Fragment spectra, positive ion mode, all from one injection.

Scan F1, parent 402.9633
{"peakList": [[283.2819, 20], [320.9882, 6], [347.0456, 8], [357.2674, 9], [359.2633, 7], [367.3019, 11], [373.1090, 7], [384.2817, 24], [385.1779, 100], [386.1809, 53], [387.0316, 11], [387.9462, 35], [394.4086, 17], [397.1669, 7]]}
Reads as inorganic or metal-containing ion. A better scan would help confirm this. (p = 0.77). It comes off at 4.6 min.

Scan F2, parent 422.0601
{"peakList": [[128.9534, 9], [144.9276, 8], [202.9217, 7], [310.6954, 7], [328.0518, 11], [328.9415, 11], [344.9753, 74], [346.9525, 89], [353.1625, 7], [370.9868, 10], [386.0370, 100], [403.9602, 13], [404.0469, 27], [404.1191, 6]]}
Precursor loses 2 H2O to 386.0370. It comes off at 3.8 min.

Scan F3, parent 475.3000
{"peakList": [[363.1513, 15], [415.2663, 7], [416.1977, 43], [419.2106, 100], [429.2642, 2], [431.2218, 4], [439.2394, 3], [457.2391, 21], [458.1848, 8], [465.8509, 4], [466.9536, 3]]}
Tentative composition C28H44O4P+. A better scan would help confirm this. Some main peaks are unassigned, so the spectrum may be mixed. It comes off at 0.8 min.

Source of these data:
Organism: Homo sapiens
Instrument: LTQ Orbitrap Velos
Preparation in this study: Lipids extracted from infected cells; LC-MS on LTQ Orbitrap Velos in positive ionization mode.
Time: 60 h post-infection
Strain: 2B4
Treatment: mock infection
Method: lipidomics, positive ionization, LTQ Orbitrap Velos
Material: cells
Dose: MOI 5
Data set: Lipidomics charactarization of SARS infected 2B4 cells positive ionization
